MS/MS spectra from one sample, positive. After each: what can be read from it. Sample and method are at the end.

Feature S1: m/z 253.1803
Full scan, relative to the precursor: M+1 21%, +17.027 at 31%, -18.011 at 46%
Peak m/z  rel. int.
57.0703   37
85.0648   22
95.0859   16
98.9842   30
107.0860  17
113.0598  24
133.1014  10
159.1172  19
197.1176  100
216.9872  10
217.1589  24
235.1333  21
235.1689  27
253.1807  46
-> Ion C15H25O3+, likely [M+H]+ of C15H24O3; structure open. Retention 0.9 min. CE 30.
Assigned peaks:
- 253.1807 C15H25O3+ precursor
- 235.1689 C15H23O2+ (H2O lost)
- 217.1589 C15H21O+ (2 H2O lost)
- 197.1176 C11H17O3+ (C4H8 lost)
- 159.1172 C12H15+ (C3H10O3 lost)
- 133.1014 C10H13+ (C5H12O3 lost)
- 113.0598 C6H9O2+ (C9H16O lost)
- 107.0860 C8H11+ (C7H14O3 lost)
- 95.0859 C7H11+ (C8H14O3 lost)
- 85.0648 C5H9O+ (C10H16O2 lost)
- 57.0703 C4H9+ (C11H16O3 lost)

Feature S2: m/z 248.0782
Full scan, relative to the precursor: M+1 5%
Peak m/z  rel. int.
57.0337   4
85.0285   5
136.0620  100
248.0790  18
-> Ion C10H10N5O3+, likely [M+H]+ of C10H9N5O3; structure open. Likely class: Imidazopyrimidines. Retention 1.3 min. CE 30.
Assigned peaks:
- 248.0790 C10H10N5O3+ precursor
- 136.0620 C5H6N5+ (C5H4O3 lost)
- 85.0285 C4H5O2+ (C6H5N5O lost)
- 57.0337 C3H5O+ (C7H5N5O2 lost)

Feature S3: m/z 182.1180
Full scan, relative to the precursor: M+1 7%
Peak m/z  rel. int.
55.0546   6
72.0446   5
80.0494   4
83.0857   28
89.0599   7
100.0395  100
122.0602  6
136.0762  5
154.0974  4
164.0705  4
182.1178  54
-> Ion C10H16NO2+, likely [M+H]+ of C10H15NO2; structure open. Retention 1.4 min. CE 30.
Assigned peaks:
- 182.1178 C10H16NO2+ precursor
- 136.0762 C8H10NO+ (C2H6O lost)
- 122.0602 C7H8NO+ (C3H8O lost)
- 100.0395 C4H6NO2+ (C6H10 lost)
- 83.0857 C6H11+ (C4H5NO2 lost)
- 80.0494 C5H6N+ (C5H10O2 lost)
- 72.0446 C3H6NO+ (C7H10O lost)
- 55.0546 C4H7+ (C6H9NO2 lost)
Ranked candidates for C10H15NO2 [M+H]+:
- O=CC=CC(=O)NC1CCCCC1 (in silico), p=14%
- something else, p=86%

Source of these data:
Organism: Arabidopsis thaliana
MS platform: Thermo Q Exactive HF hybrid Orbitrap
This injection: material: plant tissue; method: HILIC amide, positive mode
Project: Arabidopsis Nit1 knockout metabolomics
